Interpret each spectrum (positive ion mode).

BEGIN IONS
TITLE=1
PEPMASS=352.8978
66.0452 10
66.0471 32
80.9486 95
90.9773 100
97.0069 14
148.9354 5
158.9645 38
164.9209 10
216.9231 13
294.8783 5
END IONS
Likely inorganic or metal-containing ion. tR 257 s. Collision energy 27.5.

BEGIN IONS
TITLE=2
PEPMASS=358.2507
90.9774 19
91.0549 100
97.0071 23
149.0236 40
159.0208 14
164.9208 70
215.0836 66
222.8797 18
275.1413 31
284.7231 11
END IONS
Low-mass fragments fit 149.0236 C8H5O3+, 91.0549 C7H7+. The spectrum may be mixed. tR 257 s. Collision energy 27.5.

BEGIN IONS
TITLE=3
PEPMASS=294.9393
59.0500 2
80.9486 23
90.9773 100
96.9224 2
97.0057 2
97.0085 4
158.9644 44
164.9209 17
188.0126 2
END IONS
Likely inorganic or metal-containing ion. tR 257 s. Collision energy 27.5.

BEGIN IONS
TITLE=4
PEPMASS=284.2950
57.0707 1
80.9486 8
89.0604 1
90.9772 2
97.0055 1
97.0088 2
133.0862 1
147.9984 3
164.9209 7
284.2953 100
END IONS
Ion formula probably C18H38NO+. This spectrum alone may not be enough to confirm it. tR 259 s. Collision energy 27.5.

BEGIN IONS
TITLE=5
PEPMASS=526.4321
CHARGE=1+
71.0864 6 C5H11+
80.9486 7
87.0810 6 C5H11O+
89.0604 78
97.0058 7
97.0084 10
133.0863 100
149.1176 17 C7H17O3+
177.1125 18
327.2024 17 C14H31O8+
END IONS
Likely formula C27H56O8 ([M+NH4]+, ion C27H60NO8+). Class: Organooxygen compounds. tR 259 s. Collision energy 27.5.
Structure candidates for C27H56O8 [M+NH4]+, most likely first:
- CCCCCCCCCCCCCOCCOCCOCCOCCOCCOCCOCCO: 0.27
- CC(C)CCCCCCCCCCOCCOCCOCCOCCOCCOCCOCCO: 0.07
- CCCCCCCCCCCC(C)OCCOCCOCCOCCOCCOCCOCCO (in silico): 0.04
- none of these: 0.62

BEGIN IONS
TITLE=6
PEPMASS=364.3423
57.0708 24 C4H9+
73.0292 25 C3H5O2+
89.0603 94
90.9773 64
97.0057 30
97.0092 28
133.0863 35
151.0968 100 C6H15O4+
164.9209 34
306.8522 59
END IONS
Tentatively 2-[2-(2-tetradecoxyethoxy)ethoxy]ethanol, CCCCCCCCCCCCCCOCCOCCOCCO or a related isomer (C20H42O4, [M+NH4]+). tR 259 s. Collision energy 27.5.
Structure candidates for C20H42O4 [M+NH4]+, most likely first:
- 2-[2-(2-tetradecoxyethoxy)ethoxy]ethanol, CCCCCCCCCCCCCCOCCOCCOCCO: 0.60
- none of these: 0.40

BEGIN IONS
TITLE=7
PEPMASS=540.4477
89.0603 100
97.0053 15
97.0086 19
133.0862 88
149.1173 9 C7H17O3+
164.9211 9
177.1126 10
282.0070 9
288.9221 12
327.2024 15 C14H31O8+
END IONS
Tentatively CCCCCCCCCCCCCCOCCOCCOCCOCCOCCOCCOCCO or a related isomer (C28H58O8, [M+NH4]+). Class: Organooxygen compounds. tR 260 s. Collision energy 27.5.
Structure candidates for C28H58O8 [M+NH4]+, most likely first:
- CCCCCCCCCCCCCCOCCOCCOCCOCCOCCOCCOCCO: 0.55
- none of these: 0.45

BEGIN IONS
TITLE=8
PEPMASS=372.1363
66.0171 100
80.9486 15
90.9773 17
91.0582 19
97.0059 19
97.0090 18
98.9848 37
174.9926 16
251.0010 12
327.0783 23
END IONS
Not annotated. The spectrum may be mixed. tR 260 s. Collision energy 27.5.

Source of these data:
Species: Homo sapiens
Instrument: Thermo Q Exactive Orbitrap
Preparation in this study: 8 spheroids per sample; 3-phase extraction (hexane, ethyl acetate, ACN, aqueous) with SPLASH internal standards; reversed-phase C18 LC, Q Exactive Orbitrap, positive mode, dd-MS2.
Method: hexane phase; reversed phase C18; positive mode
Strain: TERT-hWA
Treatment: adipogenic differentiation cocktail
Material: Adipocyte spheroids
Extract: hexane phase
Time: day 19
Dataset: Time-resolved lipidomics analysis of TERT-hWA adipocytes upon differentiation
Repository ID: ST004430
